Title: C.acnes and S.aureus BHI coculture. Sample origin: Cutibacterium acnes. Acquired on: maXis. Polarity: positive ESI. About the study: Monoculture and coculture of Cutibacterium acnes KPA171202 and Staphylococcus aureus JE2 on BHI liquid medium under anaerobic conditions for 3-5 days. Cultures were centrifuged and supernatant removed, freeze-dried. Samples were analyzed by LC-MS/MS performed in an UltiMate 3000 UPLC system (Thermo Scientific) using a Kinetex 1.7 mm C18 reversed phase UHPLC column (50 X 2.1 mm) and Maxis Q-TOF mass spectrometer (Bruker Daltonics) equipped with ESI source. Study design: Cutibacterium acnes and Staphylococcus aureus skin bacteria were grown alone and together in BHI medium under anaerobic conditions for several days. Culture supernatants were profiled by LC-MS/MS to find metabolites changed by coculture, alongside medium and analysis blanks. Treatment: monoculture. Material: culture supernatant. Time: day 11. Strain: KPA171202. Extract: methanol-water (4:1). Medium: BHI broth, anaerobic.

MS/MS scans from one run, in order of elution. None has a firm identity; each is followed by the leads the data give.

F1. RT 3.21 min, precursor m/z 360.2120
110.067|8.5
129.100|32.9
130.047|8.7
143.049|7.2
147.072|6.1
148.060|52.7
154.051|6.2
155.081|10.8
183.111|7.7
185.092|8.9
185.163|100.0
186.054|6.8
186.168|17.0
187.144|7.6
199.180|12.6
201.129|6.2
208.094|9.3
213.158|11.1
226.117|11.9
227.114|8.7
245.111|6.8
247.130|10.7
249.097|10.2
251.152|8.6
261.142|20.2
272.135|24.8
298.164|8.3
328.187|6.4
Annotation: Ion C16H30N3O6+, likely [M+H]+ of C16H29N3O6; structure open.

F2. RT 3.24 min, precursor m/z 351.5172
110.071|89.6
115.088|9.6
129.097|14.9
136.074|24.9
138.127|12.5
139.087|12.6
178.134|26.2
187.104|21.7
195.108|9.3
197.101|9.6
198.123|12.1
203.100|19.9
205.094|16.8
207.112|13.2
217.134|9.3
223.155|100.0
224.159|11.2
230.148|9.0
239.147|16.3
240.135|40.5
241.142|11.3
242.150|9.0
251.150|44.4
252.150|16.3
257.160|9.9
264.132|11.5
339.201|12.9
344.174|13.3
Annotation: Low-mass fragments fit 139.087 C7H11N2O+, 138.127 C9H16N+, 110.071 C5H8N3+. No formula scored well. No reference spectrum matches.

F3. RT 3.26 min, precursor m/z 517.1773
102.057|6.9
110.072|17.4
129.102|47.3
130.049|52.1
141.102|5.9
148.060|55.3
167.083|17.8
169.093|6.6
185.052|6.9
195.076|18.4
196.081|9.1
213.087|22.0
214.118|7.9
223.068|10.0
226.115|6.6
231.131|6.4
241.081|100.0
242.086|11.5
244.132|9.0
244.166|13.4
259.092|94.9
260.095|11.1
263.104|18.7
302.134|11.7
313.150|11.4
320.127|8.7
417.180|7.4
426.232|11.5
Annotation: Ion formula probably C20H29N4O12+. Estimated probability 0.68.
Annotated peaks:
m/z 129.102 C6H13N2O+
m/z 130.049 C5H8NO3+
m/z 141.102 C7H13N2O+
m/z 148.060 C5H10NO4+
m/z 195.076 C9H11N2O3+
m/z 214.118 C9H16N3O3+
m/z 241.081 C10H13N2O5+
m/z 244.132 C15H18NO2+
m/z 259.092 C10H15N2O6+
m/z 263.104 C16H13N3O+•
m/z 302.134 C12H20N3O6+
m/z 313.150 C13H21N4O5+

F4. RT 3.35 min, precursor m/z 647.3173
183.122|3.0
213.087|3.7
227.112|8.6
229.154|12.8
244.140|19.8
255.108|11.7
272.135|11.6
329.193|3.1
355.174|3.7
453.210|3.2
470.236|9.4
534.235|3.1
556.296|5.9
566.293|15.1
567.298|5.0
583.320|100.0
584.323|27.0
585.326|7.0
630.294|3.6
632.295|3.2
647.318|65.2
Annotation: Ion formula probably C26H47N8O9S+.

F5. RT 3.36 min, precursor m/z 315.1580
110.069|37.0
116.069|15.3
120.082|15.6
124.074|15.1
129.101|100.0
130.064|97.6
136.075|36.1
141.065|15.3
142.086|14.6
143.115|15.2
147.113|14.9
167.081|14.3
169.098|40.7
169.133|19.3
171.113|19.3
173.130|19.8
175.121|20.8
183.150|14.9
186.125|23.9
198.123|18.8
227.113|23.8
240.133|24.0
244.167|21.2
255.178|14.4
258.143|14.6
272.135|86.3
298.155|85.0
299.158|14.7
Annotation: Low-mass fragments fit 169.133 C9H17N2O+, 167.081 C8H11N2O2+, 142.086 C7H12NO2+, 141.065 C6H9N2O2+, 136.075 C8H10NO+, 130.064 C9H8N+. No formula scored well. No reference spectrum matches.

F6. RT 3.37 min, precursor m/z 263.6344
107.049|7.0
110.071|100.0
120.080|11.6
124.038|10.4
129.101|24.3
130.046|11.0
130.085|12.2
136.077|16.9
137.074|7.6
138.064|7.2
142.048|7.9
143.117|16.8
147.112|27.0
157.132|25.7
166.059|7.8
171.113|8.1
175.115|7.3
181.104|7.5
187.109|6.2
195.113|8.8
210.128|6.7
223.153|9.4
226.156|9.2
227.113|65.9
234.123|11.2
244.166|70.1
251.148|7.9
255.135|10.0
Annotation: No formula scored well. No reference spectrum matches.

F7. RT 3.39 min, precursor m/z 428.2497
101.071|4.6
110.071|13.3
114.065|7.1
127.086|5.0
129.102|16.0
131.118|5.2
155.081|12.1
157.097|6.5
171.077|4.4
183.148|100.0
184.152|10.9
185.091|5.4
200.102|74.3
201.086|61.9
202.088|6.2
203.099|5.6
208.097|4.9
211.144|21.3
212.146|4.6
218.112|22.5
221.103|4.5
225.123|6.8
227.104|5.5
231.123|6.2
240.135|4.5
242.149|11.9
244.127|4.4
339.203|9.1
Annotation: [M+H]+ of C19H33N5O6; a weak lead is CCC(C)C(NC(=O)C1CCCN1)C(=O)NC(CCC(N)=O)C(=O)NC(C)C(=O)O or something close to it. Estimated probability 0.51.
Possible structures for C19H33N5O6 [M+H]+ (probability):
CCC(C)C(NC(=O)C1CCCN1)C(=O)NC(CCC(N)=O)C(=O)NC(C)C(=O)O (0.18)
CC(C)CC(NC(=O)C1CCCN1)C(=O)NC(CCC(N)=O)C(=O)NC(C)C(=O)O (0.11)
none of these (0.71)
Annotated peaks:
m/z 101.071 C4H9N2O+
m/z 110.071 C5H8N3+
m/z 114.065 C4H8N3O+
m/z 127.086 C6H11N2O+
m/z 129.102 C6H13N2O+
m/z 131.118 C6H15N2O+
m/z 155.081 C7H11N2O2+
m/z 157.097 C7H13N2O2+
m/z 183.148 C10H19N2O+
m/z 185.091 C8H13N2O3+
m/z 200.102 C8H14N3O3+
m/z 201.086 C8H13N2O4+
m/z 208.097 C11H14NO3+
m/z 211.144 C11H19N2O2+
m/z 218.112 C8H16N3O4+
m/z 221.103 C10H13N4O2+
m/z 225.123 C11H17N2O3+
m/z 231.123 C12H15N4O+
m/z 242.149 C11H20N3O3+
m/z 244.127 C10H18N3O4+

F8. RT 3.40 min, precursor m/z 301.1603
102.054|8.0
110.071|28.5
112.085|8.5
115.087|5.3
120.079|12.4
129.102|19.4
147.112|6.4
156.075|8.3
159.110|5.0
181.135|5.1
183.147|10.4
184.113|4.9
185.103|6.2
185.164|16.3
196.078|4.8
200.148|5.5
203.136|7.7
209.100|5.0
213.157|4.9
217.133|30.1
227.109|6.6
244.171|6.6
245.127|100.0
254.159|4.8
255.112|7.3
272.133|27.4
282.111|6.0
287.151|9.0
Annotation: Low-mass fragments fit 147.112 C6H15N2O2+. No formula scored well. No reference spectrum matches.

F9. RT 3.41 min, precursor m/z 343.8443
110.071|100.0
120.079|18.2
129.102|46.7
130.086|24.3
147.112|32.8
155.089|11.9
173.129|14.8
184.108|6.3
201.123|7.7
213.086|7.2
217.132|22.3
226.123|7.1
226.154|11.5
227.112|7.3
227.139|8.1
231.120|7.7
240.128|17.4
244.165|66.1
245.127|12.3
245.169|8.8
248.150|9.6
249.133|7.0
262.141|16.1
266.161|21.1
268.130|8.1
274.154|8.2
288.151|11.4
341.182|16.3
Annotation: Low-mass fragments fit 130.086 C6H12NO2+, 129.102 C6H13N2O+, 110.071 C5H8N3+. No formula scored well. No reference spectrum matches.

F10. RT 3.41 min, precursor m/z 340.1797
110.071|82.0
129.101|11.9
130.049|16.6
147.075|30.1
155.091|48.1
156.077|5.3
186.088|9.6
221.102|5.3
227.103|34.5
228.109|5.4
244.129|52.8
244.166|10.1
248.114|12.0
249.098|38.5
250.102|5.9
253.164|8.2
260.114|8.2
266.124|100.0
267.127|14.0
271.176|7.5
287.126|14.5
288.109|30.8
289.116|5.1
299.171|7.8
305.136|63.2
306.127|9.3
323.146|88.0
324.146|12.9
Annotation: Low-mass fragments fit 155.091 C6H11N4O+, 130.049 C5H8NO3+, 110.071 C5H8N3+. No formula scored well. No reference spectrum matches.

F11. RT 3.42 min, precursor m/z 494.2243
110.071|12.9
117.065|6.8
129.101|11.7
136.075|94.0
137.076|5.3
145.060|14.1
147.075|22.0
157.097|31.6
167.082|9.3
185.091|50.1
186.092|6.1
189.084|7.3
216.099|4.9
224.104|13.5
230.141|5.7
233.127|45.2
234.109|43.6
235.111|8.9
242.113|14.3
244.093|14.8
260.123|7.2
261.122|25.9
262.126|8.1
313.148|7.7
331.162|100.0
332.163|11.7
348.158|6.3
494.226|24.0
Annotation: [M+H]+ of C22H31N5O8; a weak lead is CC(NC(=O)CNC(=O)C(CO)NC(=O)C1CCCN1C(=O)C(N)Cc1ccc(O)cc1)C(=O)O or something close to it. Estimated probability 0.69.
Possible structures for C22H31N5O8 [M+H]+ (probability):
CC(NC(=O)CNC(=O)C(CO)NC(=O)C1CCCN1C(=O)C(N)Cc1ccc(O)cc1)C(=O)O (0.69)
none of these (0.31)
Annotated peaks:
m/z 110.071 C5H8N3+
m/z 117.065 C4H9N2O2+
m/z 129.101 C6H13N2O+
m/z 136.075 C8H10NO+
m/z 145.060 C5H9N2O3+
m/z 147.075 C5H11N2O3+
m/z 157.097 C7H13N2O2+
m/z 167.082 C8H11N2O2+
m/z 185.091 C8H13N2O3+
m/z 233.127 C13H17N2O2+
m/z 242.113 C10H16N3O4+
m/z 244.093 C11H16O6+•
m/z 260.123 C10H18N3O5+
m/z 261.122 C14H17N2O3+
m/z 313.148 C13H21N4O5+
m/z 494.226 C22H32N5O8+ precursor

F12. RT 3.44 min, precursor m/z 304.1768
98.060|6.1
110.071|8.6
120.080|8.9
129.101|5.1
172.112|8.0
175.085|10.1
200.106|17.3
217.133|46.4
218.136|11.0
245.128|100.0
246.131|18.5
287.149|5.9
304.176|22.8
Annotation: [M+H]+ of C15H21N5O2; probably N=C(N)NCCCC1NC(=O)C(Cc2ccccc2)NC1=O or a near isomer. Likely class: Carboxylic acids and derivatives. Estimated probability 0.78.
Possible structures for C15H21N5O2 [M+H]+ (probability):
N=C(N)NCCCC1NC(=O)C(Cc2ccccc2)NC1=O (0.78)
none of these (0.22)
Annotated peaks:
m/z 98.060 C5H8NO+
m/z 110.071 C5H8N3+
m/z 120.080 C8H10N+
m/z 172.112 C12H14N+
m/z 175.085 C10H11N2O+
m/z 200.106 C13H14NO+
m/z 217.133 C13H17N2O+
m/z 245.128 C14H17N2O2+
m/z 287.149 C15H19N4O2+
m/z 304.176 C15H22N5O2+ precursor

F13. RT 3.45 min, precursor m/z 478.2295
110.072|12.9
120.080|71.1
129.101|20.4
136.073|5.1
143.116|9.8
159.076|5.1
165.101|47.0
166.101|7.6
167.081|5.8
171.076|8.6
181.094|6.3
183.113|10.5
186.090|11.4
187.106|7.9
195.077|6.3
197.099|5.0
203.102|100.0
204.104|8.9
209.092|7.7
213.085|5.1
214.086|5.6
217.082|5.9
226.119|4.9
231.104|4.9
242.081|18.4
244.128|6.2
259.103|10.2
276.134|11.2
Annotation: Ion C22H32N5O7+, likely [M+H]+ of C22H31N5O7; structure open. Estimated probability 0.90.
Possible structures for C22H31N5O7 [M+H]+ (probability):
NC(=O)CCC(NC(=O)C(N)Cc1ccccc1)C(=O)N1CCCC1C(=O)NC(CO)C(=O)O (in silico) (0.22)
none of these (0.78)
Annotated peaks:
m/z 110.072 C5H8N3+
m/z 120.080 C8H10N+
m/z 159.076 C6H11N2O3+
m/z 165.101 C9H13N2O+
m/z 167.081 C8H11N2O2+
m/z 171.076 C7H11N2O3+
m/z 186.090 C12H12NO+
m/z 187.106 C8H15N2O3+
m/z 203.102 C8H15N2O4+
m/z 209.092 C10H13N2O3+
m/z 214.086 C13H12NO2+
m/z 242.081 C14H12NO3+
m/z 244.128 C10H18N3O4+
m/z 259.103 C9H15N4O5+
m/z 276.134 C16H20O4+•

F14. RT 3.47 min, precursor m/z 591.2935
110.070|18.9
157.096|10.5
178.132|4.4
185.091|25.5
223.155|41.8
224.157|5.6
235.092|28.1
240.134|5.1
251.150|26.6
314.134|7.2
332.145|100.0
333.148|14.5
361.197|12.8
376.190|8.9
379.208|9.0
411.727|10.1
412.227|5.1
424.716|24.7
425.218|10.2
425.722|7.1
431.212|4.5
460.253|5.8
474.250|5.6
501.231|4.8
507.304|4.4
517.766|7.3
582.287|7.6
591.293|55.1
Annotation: Low-mass fragments fit 157.096 C7H13N2O2+, 110.070 C5H8N3+. No formula scored well. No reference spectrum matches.

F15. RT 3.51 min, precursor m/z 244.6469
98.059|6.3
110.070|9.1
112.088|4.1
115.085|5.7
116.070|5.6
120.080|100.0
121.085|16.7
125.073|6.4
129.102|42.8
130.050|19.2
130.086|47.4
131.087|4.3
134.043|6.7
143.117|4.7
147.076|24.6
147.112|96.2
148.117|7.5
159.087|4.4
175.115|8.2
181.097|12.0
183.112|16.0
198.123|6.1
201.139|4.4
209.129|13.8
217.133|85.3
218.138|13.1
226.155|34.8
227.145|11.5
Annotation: No formula scored well. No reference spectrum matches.

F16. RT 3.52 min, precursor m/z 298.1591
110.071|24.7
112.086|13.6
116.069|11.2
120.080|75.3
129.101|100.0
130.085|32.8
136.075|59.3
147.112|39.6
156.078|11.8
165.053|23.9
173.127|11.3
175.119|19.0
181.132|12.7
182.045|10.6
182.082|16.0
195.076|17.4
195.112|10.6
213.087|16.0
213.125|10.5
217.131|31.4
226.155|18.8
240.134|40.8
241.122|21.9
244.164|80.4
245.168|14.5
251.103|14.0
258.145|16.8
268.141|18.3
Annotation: Low-mass fragments fit 147.112 C6H15N2O2+, 120.080 C8H10N+, 112.086 C5H10N3+. No formula scored well. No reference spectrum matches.

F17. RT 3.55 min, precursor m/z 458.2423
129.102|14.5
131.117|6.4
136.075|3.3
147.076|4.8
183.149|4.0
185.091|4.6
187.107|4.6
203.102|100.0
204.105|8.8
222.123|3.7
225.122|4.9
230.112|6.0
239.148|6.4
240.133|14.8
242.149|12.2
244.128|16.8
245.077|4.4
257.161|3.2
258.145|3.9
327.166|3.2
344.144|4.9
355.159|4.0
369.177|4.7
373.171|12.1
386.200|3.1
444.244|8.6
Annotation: Low-mass fragments fit 131.117 C6H15N2O+, 129.102 C6H13N2O+. Candidate ion formulas, none certain: C20H36N5O5S+ (82% of fragment height). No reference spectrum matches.

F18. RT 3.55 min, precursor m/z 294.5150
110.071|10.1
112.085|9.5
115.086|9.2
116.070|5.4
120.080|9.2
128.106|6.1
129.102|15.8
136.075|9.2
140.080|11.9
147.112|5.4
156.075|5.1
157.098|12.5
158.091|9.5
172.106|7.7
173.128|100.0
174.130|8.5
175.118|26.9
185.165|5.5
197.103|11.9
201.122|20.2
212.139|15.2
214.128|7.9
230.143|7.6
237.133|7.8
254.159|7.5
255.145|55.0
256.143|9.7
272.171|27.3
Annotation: No formula scored well. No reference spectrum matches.

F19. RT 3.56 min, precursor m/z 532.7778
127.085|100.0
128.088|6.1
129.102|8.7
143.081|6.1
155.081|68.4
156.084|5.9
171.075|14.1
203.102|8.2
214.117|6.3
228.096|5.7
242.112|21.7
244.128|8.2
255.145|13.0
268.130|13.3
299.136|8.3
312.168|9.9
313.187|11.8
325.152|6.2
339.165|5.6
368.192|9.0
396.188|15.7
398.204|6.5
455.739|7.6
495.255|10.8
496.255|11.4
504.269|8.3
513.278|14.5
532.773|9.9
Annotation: Low-mass fragments fit 171.075 C7H11N2O3+, 155.081 C7H11N2O2+, 143.081 C6H11N2O2+, 129.102 C6H13N2O+. No formula scored well. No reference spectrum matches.
